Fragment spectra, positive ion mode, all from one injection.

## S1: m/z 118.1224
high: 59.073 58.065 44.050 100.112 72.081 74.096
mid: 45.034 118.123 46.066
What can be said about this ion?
[M+H]+ of C6H15NO, probably N,N-Diethylethanolamine, CCN(CC)CCO. (p = 0.80).
Peak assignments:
118.123 C6H16NO+ precursor
100.112 C6H14N+ (loss of H2O)
74.096 C4H12N+ (loss of C2H4O)
72.081 C4H10N+ (loss of C2H6O)
58.065 C3H8N+ (loss of C3H8O)
45.034 C2H5O+ (loss of C4H11N)
44.050 C2H6N+ (loss of C4H10O)
Chance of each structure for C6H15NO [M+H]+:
N,N-Diethylethanolamine, CCN(CC)CCO, p=0.80
something else, p=0.20

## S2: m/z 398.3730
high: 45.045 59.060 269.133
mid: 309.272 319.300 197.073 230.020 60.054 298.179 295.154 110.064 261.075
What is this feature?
Fragments with one fitting formula: 59.060 C2H7N2+. Tentative formulas, best first: C23H48N3O2+, score 0.25.

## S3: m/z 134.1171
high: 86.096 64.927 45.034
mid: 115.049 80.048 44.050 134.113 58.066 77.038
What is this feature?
Best ion formula, uncertain: C6H16NO2+. This spectrum alone may not be enough to confirm it. (p = 0.84).
Peak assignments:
86.096 C5H12N+ (loss of CH4O2)
45.034 C2H5O+ (loss of C4H11NO)
44.050 C2H6N+ (loss of C4H10O2)

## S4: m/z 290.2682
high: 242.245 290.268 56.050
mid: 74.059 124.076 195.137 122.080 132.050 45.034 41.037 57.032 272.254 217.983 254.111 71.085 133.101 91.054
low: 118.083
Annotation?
Fragments with one fitting formula: 74.059 C3H8NO+, 71.085 C5H11+, 57.032 C3H5O+, 56.050 C3H6N+, 45.034 C2H5O+.

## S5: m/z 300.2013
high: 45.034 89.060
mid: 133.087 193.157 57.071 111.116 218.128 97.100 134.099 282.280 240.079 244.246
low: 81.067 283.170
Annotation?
[M+NH4]+ of C12H26O7, probably Hexaethylene glycol, OCCOCCOCCOCCOCCOCCO. (p = 0.87).
Peak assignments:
111.116 C8H15+
97.100 C7H13+
89.060 C4H9O2+ from *CCOCCO
45.034 C2H5O+
Chance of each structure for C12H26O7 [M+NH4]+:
Hexaethylene glycol, OCCOCCOCCOCCOCCOCCO, p=0.87
something else, p=0.13

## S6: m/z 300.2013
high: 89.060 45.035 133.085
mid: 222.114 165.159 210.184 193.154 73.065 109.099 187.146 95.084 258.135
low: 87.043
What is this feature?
[M+NH4]+ of C12H26O7, probably Hexaethylene glycol, OCCOCCOCCOCCOCCOCCO. (p = 0.87).
Peak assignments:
133.085 C6H13O3+ from *CCOCCOCCO
89.060 C4H9O2+ from *CCOCCO
87.043 C4H7O2+
73.065 C4H9O+
45.035 C2H5O+
Chance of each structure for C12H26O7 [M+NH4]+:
Hexaethylene glycol, OCCOCCOCCOCCOCCOCCO, p=0.87
something else, p=0.13

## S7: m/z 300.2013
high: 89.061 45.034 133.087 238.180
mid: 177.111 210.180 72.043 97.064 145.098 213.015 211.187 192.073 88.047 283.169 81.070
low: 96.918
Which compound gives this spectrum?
[M+NH4]+ of C12H26O7, probably Hexaethylene glycol, OCCOCCOCCOCCOCCOCCO. (p = 0.88).
Peak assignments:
97.064 C6H9O+
89.061 C4H9O2+ from *CCOCCO
81.070 C6H9+
45.034 C2H5O+
Chance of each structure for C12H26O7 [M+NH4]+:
Hexaethylene glycol, OCCOCCOCCOCCOCCOCCO, p=0.88
something else, p=0.12

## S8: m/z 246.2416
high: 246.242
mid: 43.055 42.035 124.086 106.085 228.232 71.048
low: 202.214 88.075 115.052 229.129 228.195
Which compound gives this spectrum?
Best ion formula, uncertain: C14H32NO2+. This spectrum alone may not be enough to confirm it.

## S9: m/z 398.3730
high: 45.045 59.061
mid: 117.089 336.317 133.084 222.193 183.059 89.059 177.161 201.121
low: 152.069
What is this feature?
Fragments with one fitting formula: 89.059 C4H9O2+, 59.061 C2H7N2+.

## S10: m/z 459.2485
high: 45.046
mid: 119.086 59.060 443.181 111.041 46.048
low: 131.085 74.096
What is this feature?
Fragments with one fitting formula: 119.086 C9H11+, 59.060 C2H7N2+. Tentative formulas, best first: C25H35N2O6+, score 0.21.

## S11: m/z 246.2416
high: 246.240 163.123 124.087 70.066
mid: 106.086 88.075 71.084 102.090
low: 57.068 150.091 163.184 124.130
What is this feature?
Fragments with one fitting formula: 106.086 C4H12NO2+, 88.075 C4H10NO+.

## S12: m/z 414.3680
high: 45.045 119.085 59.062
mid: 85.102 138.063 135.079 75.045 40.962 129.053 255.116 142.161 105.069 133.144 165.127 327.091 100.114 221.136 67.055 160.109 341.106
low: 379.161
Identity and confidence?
Fragments with one fitting formula: 133.144 C5H17N4+, 119.085 C9H11+, 85.102 C6H13+, 75.045 C3H7O2+, 67.055 C5H7+. Tentative formulas, best first: C23H48N3O3+, score 0.28.

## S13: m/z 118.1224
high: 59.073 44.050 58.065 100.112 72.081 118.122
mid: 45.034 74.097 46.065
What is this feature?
[M+H]+ of C6H15NO, probably N,N-Diethylethanolamine, CCN(CC)CCO. (p = 0.80).
Peak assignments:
118.122 C6H16NO+ precursor
100.112 C6H14N+ (loss of H2O)
74.097 C4H12N+ (loss of C2H4O)
72.081 C4H10N+ (loss of C2H6O)
58.065 C3H8N+ (loss of C3H8O)
46.065 C2H8N+ (loss of C4H8O)
45.034 C2H5O+ (loss of C4H11N)
44.050 C2H6N+ (loss of C4H10O)
Chance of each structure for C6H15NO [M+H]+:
N,N-Diethylethanolamine, CCN(CC)CCO, p=0.80
something else, p=0.20

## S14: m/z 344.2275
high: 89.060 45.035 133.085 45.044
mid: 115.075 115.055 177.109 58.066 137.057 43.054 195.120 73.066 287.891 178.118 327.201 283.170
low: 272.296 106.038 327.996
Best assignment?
Fragments with one fitting formula: 89.060 C4H9O2+, 73.066 C4H9O+, 58.066 C3H8N+, 43.054 C3H7+. Possible markers: 89.060 (polyethylene glycol unit).

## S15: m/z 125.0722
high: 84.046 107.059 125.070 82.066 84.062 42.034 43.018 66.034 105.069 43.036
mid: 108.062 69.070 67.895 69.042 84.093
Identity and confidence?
Precursor loses HNCO to 82.066. Fragments with one fitting formula: 82.066 C5H8N+, 69.070 C5H9+, 66.034 C4H4N+, 43.018 C2H3O+, 42.034 C2H4N+.

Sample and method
Organism: Homo sapiens
MS platform: 6545 Q-TOF LC/MS
Project: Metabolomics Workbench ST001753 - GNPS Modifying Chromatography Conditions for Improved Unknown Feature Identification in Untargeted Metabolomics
Keywords: GNPS
